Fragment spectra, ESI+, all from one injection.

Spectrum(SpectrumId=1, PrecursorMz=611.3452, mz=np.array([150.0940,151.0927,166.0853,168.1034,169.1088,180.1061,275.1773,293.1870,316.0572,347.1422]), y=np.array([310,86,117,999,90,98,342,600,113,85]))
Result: C33H47N4O7+; most likely C33H46N4O7 as [M+H]+. No structure assigned. RT = 3.9 min

Spectrum(SpectrumId=2, PrecursorMz=472.1521, mz=np.array([163.0718,163.1159,235.0873,263.0819,264.0834,281.0925,282.0987,291.0778,309.0846,472.1462]), y=np.array([80,82,82,999,289,496,154,166,294,86]), ann=["C5H11N2O4+","","C15H11N2O+","C16H11N2O2+","","C16H13N2O3+","","C17H11N2O3+","","C26H22N3O6+ (precursor)"])
Result: C26H22N3O6+; most likely C26H21N3O6 as [M+H]+. No structure assigned. RT = 4.0 min.
Ranked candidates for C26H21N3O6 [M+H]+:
0.21 O=C(NC(Cc1ccc(O)cc1)C(=O)O)c1cc2c([nH]c3ccccc32)c(-c2ccc(CO)o2)n1 (in silico)
0.79 none of these

Spectrum(SpectrumId=3, PrecursorMz=432.3483, mz=np.array([112.0759,161.1328,255.2087,271.2032,273.2198,412.3244,413.3248,414.3381,415.3405,416.3419]), y=np.array([183,91,63,78,53,77,88,999,282,49]), ann=["C6H10NO+","C12H17+","","","C19H29O+","","","C27H44NO2+ (loss of H2O)","",""])
Result: Composition C27H46NO3+; not identified further. A better scan would help confirm this. RT = 4.0 min

Spectrum(SpectrumId=4, PrecursorMz=504.3343, mz=np.array([161.1329,255.2112,273.2215,274.2260,345.2787,426.2935,444.3130,445.3123,486.3174,504.3356]), y=np.array([205,326,999,260,116,140,580,153,199,188]), ann=["C12H17+","C19H27+","C19H29O+","","C23H37O2+","","C27H42NO4+ (loss of C2H4O2)","","","C29H46NO6+ (precursor)"])
Result: Best ion formula, uncertain: C29H46NO6+. A better scan would help confirm this. RT = 4.0 min

Spectrum(SpectrumId=5, PrecursorMz=565.2349, mz=np.array([121.0652,171.0443,219.0778,237.0929,247.0781,263.0751,265.0848,266.0889,291.0648,402.1698]), y=np.array([165,209,181,168,311,241,999,187,582,191]), ann=["C8H9O+","C11H7O2+","","","","","C17H13O3+","","C18H11O4+","C25H24NO4+"])
Result: [M+H]+ of C34H32N2O6; a weak lead is O=C(C=Cc1ccc2c(c1)C(C(=O)NCCc1ccc(O)cc1)C(c1ccc(O)cc1)O2)NCCc1ccc(O)cc1 or something close to it. RT = 4.0 min.
Ranked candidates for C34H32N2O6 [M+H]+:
0.43 O=C(C=Cc1ccc2c(c1)C(C(=O)NCCc1ccc(O)cc1)C(c1ccc(O)cc1)O2)NCCc1ccc(O)cc1
0.57 none of these

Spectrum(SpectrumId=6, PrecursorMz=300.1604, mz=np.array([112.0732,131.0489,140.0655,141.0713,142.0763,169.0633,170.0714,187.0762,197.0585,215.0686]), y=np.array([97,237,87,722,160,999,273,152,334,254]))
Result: Best ion formula, uncertain: C18H22NO3+. The call may need more than this one scan. RT = 4.0 min

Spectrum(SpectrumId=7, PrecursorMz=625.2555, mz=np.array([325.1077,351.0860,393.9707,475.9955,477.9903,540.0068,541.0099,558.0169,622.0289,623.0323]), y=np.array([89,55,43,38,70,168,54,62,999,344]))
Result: Best ion formula, uncertain: C36H37N2O8+. Some main peaks are unassigned, so the spectrum may be mixed. RT = 4.1 min

Spectrum(SpectrumId=8, PrecursorMz=368.1909, mz=np.array([86.0062,91.0533,117.0686,132.0121,137.0422,161.1368,204.1771,262.1601,308.1698,322.1816]), y=np.array([179,169,257,999,203,113,156,131,413,127]), ann=["C3H4NS+","C7H7+","","C4H6NO2S+","C8H9S+","C9H21S+","C11H26NS+","C19H20N+","",""])
Result: C19H30NO4S+; most likely C19H29NO4S as [M+H]+. No structure assigned. RT = 4.2 min

Spectrum(SpectrumId=9, PrecursorMz=414.3385, mz=np.array([121.1027,147.1179,157.1034,159.1157,175.1142,253.1958,254.1985,271.2061,396.3279,414.3371]), y=np.array([52,101,86,65,60,269,60,250,225,999]), ann=["","","","","","C19H25+","","C19H27O+","C27H42NO+ (loss of H2O)","C27H44NO2+ (precursor)"])
Result: [M+H]+ of C27H43NO2; best candidate, uncertain: Solasodine, CC1CCC2(NC1)OC1CC3C4CC=C5CC(O)CCC5(C)C4CCC3(C)C1C2C. A better scan would help confirm this. RT = 4.2 min.
Ranked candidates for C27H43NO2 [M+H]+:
0.56 Solasodine, CC1CCC2(NC1)OC1CC3C4CC=C5CC(O)CCC5(C)C4CCC3(C)C1C2C
0.04 CC1=C(CCC(C)CN)OC2CC3C4CC=C5CC(O)CCC5(C)C4CCC3(C)C12
0.04 CC1CCC2(NC1)OC1CC3C4CCC5CCC=C(O)C5(C)C4CCC3(C)C1C2C
0.36 none of these

Spectrum(SpectrumId=10, PrecursorMz=449.1492, mz=np.array([86.0583,145.1035,258.0346,286.0278,287.0296,288.0231,314.0583,318.0535,320.0453,364.0927]), y=np.array([67,83,97,999,223,430,63,175,70,97]), ann=["","","","C15H9ClNO3+","","","C17H13ClNO3+","C16H13ClNO4+","","C18H19ClNO5+ (loss of C4H7NO)"])
Result: C22H26ClN2O6+; most likely C22H25ClN2O6 as [M+H]+. No structure assigned. RT = 4.3 min.
Ranked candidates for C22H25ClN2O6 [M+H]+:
0.22 CCOC(=O)c1c(COCCNC(C)=O)nc(C)c(C(=O)OC)c1-c1ccccc1Cl (in silico)
0.78 none of these

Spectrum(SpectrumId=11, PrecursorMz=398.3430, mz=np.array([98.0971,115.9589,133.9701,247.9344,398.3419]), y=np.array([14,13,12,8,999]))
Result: Best ion formula, uncertain: C27H44NO+. RT = 4.4 min

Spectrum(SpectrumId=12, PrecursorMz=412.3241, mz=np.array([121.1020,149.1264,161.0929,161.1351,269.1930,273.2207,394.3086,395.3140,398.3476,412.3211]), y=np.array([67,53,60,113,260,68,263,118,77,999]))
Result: Composition C27H42NO2+; not identified further. A better scan would help confirm this. RT = 4.5 min

Spectrum(SpectrumId=13, PrecursorMz=422.2460, mz=np.array([108.0792,130.0647,131.0683,150.0922,168.1008,169.1052,180.1034,181.1037,293.1856,295.1420]), y=np.array([55,999,101,55,366,30,263,38,49,39]), ann=["","C9H8N+","","C9H12NO+","","","","","C16H25N2O3+",""])
Result: Best ion formula, uncertain: C25H32N3O3+. This ion alone may not settle the call. RT = 4.5 min

Spectrum(SpectrumId=14, PrecursorMz=549.3465, mz=np.array([245.1621,257.1640,258.1711,285.1601,299.1806,300.1825,301.1844,424.2611,425.2642,549.3416]), y=np.array([154,379,151,316,395,831,160,999,310,993]), ann=["","C16H21N2O+","C13H24NO4+","C17H21N2O2+","C23H23+","C18H24N2O2+•","","","","C32H45N4O4+ (precursor)"])
Result: Best ion formula, uncertain: C32H45N4O4+. RT = 4.5 min

Spectrum(SpectrumId=15, PrecursorMz=200.1084, mz=np.array([106.0647,107.0728,107.9531,109.0526,110.0544,128.9569,153.0647,185.0821,198.0935,200.1120]), y=np.array([131,185,74,999,77,63,64,144,84,259]), ann=["C7H8N+ (loss of C6H6O)","C7H9N+•","","C6H7NO+•","","","","","",""])
Result: C13H14NO+; most likely C13H13NO as [M+H]+. No structure assigned. A better scan would help confirm this. RT = 4.5 min

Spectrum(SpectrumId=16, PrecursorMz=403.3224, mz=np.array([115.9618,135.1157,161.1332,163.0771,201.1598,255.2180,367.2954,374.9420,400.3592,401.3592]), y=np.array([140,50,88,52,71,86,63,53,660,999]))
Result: Composition C26H43O3+; not identified further. A better scan would help confirm this. Some main peaks are unassigned, so the spectrum may be mixed. RT = 4.6 min

Spectrum(SpectrumId=17, PrecursorMz=547.3290, mz=np.array([255.1493,256.1526,362.2223,422.2435,423.2467,424.2484,547.3282]), y=np.array([422,70,31,999,302,39,147]), ann=["C16H19N2O+","","","C25H32N3O3+","","","C32H43N4O4+ (precursor)"])
Result: C32H43N4O4+; most likely C32H42N4O4 as [M+H]+. No structure assigned. RT = 4.6 min

Spectrum(SpectrumId=18, PrecursorMz=414.3373, mz=np.array([114.0920,126.1271,161.1327,162.1347,253.1934,271.2055,272.2108,396.3257,397.3300,414.3368]), y=np.array([37,50,277,33,58,287,52,229,84,999]), ann=["C6H12NO+","C8H16N+","C12H17+","","","C19H27O+","","C27H42NO+ (loss of H2O)","","C27H44NO2+ (precursor)"])
Result: [M+H]+ of C27H43NO2; best candidate, uncertain: Solasodine, CC1CCC2(NC1)OC1CC3C4CC=C5CC(O)CCC5(C)C4CCC3(C)C1C2C. RT = 4.7 min.
Ranked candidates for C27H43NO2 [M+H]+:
0.60 Solasodine, CC1CCC2(NC1)OC1CC3C4CC=C5CC(O)CCC5(C)C4CCC3(C)C1C2C
0.06 CC1CCC2(NC1)OC1CC3C4CCC5CCC=C(O)C5(C)C4CCC3(C)C1C2C
0.34 none of these

Spectrum(SpectrumId=19, PrecursorMz=347.2338, mz=np.array([130.0656,149.0714,159.0667,175.0870,192.0660,218.0826,221.0922,270.1853,287.2115,347.2333]), y=np.array([272,458,290,999,380,504,628,263,364,896]), ann=["C9H8N+","C8H9N2O+","","C10H11N2O+","C10H10NO3+","","C11H13N2O3+","C18H24NO+ (loss of C2H7NO2)","C18H27N2O+ (loss of C2H4O2)","C20H31N2O3+ (precursor)"])
Result: C20H31N2O3+; most likely C20H30N2O3 as [M+H]+. No structure assigned. RT = 4.8 min

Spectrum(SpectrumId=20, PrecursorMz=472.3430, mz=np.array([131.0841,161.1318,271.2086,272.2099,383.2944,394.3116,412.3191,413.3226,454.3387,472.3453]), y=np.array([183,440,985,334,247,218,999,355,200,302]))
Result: Neutral losses: C2H4O2 to 412.3191. By mass alone: 161.1318 C12H17+. Formula: undetermined. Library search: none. RT = 4.8 min

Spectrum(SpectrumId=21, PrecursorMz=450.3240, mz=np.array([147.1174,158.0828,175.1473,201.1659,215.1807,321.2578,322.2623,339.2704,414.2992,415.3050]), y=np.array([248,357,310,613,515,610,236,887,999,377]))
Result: Best ion formula, uncertain: C26H44NO5+. A better scan would help confirm this. RT = 4.9 min

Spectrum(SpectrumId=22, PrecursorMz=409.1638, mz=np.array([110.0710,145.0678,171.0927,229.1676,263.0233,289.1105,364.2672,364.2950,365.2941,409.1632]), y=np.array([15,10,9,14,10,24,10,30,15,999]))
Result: Best ion formula, uncertain: C22H26NaO6+. A better scan would help confirm this. RT = 4.9 min

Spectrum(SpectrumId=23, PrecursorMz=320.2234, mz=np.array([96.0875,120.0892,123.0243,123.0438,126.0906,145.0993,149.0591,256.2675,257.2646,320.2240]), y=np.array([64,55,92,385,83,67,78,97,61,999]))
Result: C19H30NO3+; most likely C19H29NO3 as [M+H]+. No structure assigned. RT = 4.9 min

Spectrum(SpectrumId=24, PrecursorMz=456.1562, mz=np.array([200.1575,206.0829,235.0950,263.0814,264.0844,281.0917,282.1050,291.0766,309.0889,399.3238]), y=np.array([37,44,48,999,182,302,50,61,159,43]), ann=["","","","C16H11N2O2+","","C16H13N2O3+","","C17H11N2O3+","C20H11N3O+•",""])
Result: C26H22N3O5+; most likely C26H21N3O5 as [M+H]+. No structure assigned. RT = 4.9 min.
Ranked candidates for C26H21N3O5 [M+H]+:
0.21 O=C(NC(Cc1ccccc1)C(=O)O)c1cc2c([nH]c3ccccc32)c(-c2ccc(CO)o2)n1 (in silico)
0.79 none of these

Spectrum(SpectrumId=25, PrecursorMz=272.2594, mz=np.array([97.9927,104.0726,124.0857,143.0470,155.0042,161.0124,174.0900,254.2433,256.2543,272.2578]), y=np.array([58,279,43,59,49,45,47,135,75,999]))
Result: Composition C16H34NO2+; not identified further. RT = 5.0 min

Spectrum(SpectrumId=26, PrecursorMz=422.1736, mz=np.array([161.1343,206.0851,217.0717,263.0818,264.0856,281.0895,282.0946,291.0777,309.0861,310.0896]), y=np.array([49,72,59,999,159,234,56,55,160,65]), ann=["","","","C16H11N2O2+","","","","C17H11N2O3+","C17H13N2O4+",""])
Result: C23H24N3O5+; most likely C23H23N3O5 as [M+H]+. No structure assigned. RT = 5.0 min.
Ranked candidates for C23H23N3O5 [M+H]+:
0.11 CC(C)CC(NC(=O)c1cc2c([nH]c3ccccc32)c(-c2ccc(CO)o2)n1)C(=O)O (in silico)
0.08 CCC(C)C(NC(=O)c1cc2c([nH]c3ccccc32)c(-c2ccc(CO)o2)n1)C(=O)O (in silico)
0.81 none of these

Spectrum(SpectrumId=27, PrecursorMz=473.1472, mz=np.array([161.1349,221.1534,253.1925,254.1035,273.2264,339.0320,361.1397,445.1128,454.2874,473.1472]), y=np.array([27,28,28,35,37,26,53,38,29,999]), ann=["","C14H21O2+","","C12H16NO5+","","","","C20H23ClN2NaO6+ (loss of C2H4)","","C22H27ClN2NaO6+ (precursor)"])
Result: [M+Na]+ of C22H27ClN2O6; best candidate, uncertain: N-acetylamlodipine, CCOC(=O)C1=C(COCCNC(C)=O)NC(C)=C(C(=O)OC)C1c1ccccc1Cl. This ion alone may not settle the call. RT = 5.0 min

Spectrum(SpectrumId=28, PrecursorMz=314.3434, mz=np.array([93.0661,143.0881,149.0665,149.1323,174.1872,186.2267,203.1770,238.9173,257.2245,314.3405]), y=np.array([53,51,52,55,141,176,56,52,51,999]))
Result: Composition C20H44NO+; not identified further. A better scan would help confirm this. RT = 5.2 min

Spectrum(SpectrumId=29, PrecursorMz=378.3138, mz=np.array([95.0616,209.1300,302.1834,305.2961,306.3000,332.3074,333.3062,334.3228,376.2617,378.3136]), y=np.array([128,114,195,999,145,395,155,206,328,437]), ann=["","","","C20H37N2+ (loss of C2H3NO2)","","C21H38N3+ (loss of CH2O2)","","C21H40N3+ (loss of CO2)","","C22H40N3O2+ (precursor)"])
Result: C22H40N3O2+; most likely C22H39N3O2 as [M+H]+. No structure assigned. Class: Carboxylic acids and derivatives. A better scan would help confirm this. RT = 5.3 min.
Ranked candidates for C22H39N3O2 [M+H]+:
0.16 CCCCCCCCCCCCCCCC1NC(C(=O)O)Cc2[nH]cnc21 (in silico)
0.84 none of these

Spectrum(SpectrumId=30, PrecursorMz=376.2608, mz=np.array([208.1440,209.1288,218.1286,275.1759,292.2025,293.1877,294.1905,302.1857,303.1905,376.2594]), y=np.array([73,269,113,164,388,199,48,436,80,999]), ann=["C11H18N3O+","C11H17N2O2+","C12H16N3O+","C16H23N2O2+","C16H26N3O2+ (loss of C5H8O)","C16H25N2O3+ (loss of C5H9N)","","C17H24N3O2+ (loss of C4H10O)","","C21H34N3O3+ (precursor)"])
Result: [M+H]+ of C21H33N3O3; a weak lead is CC(C)(C)C(=O)Nc1cc(NC(=O)C(C)(C)C)cc(NC(=O)C(C)(C)C)c1 or something close to it. RT = 5.3 min.
Ranked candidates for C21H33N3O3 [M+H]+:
0.41 CC(C)(C)C(=O)Nc1cc(NC(=O)C(C)(C)C)cc(NC(=O)C(C)(C)C)c1
0.59 none of these

Spectrum(SpectrumId=31, PrecursorMz=393.2886, mz=np.array([209.1306,218.1269,275.1722,292.2024,293.1888,294.1881,302.1871,358.2473,376.2589,377.2628]), y=np.array([84,37,42,148,90,32,192,35,999,218]), ann=["","","","C16H26N3O2+","","","C19H26O3+•","","C21H34N3O3+ (loss of NH3)",""])
Result: [M+NH4]+ of C21H33N3O3; a weak lead is CC(C)(C)C(=O)Nc1cc(NC(=O)C(C)(C)C)cc(NC(=O)C(C)(C)C)c1 or something close to it. RT = 5.3 min.
Ranked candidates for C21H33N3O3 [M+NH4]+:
0.39 CC(C)(C)C(=O)Nc1cc(NC(=O)C(C)(C)C)cc(NC(=O)C(C)(C)C)c1
0.05 N-[3,5-bis(2-methylbutanoylamino)phenyl]-2-methylbutanamide, CCC(C)C(=O)Nc1cc(NC(=O)C(C)CC)cc(NC(=O)C(C)CC)c1
0.56 none of these

Spectrum(SpectrumId=32, PrecursorMz=595.2904, mz=np.array([93.0717,107.0873,180.1017,308.1263,309.1285,335.2185,335.2612,336.2607]), y=np.array([43,47,42,999,212,42,552,139]), ann=["","","","C16H20O6+•","","","",""])
Result: Probably LPI 18:3, C27H47O12P, as [M+H]+. A better scan would help confirm this. RT = 5.3 min

Spectrum(SpectrumId=33, PrecursorMz=493.3793, mz=np.array([149.0992,173.1095,253.1924,457.3582,458.3211,458.3594,475.3681,476.3708,477.3375,493.3799]), y=np.array([120,122,80,442,73,246,999,280,81,787]), ann=["","","C14H25N2O2+","C32H45N2+ (loss of 2 H2O)","","","C32H47N2O+ (loss of H2O)","","","C32H49N2O2+ (precursor)"])
Result: Best ion formula, uncertain: C32H49N2O2+. RT = 5.5 min

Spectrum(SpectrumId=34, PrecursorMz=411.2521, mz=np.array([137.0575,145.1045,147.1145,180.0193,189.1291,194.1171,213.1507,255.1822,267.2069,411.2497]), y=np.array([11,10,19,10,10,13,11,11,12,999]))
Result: Best ion formula, uncertain: C24H36NaO4+. RT = 5.6 min

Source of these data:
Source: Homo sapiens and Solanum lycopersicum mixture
Acquired on: maXis
Preparation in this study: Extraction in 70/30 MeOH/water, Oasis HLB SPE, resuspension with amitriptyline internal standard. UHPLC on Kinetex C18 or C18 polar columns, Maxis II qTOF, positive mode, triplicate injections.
Sample metadata: extract: 70/30 methanol/water, SPE Oasis HLB; material: mixture of human serum (NIST SRM 1950), human fecal extracts and tomato seedling extract; serum percent: 0
Dataset: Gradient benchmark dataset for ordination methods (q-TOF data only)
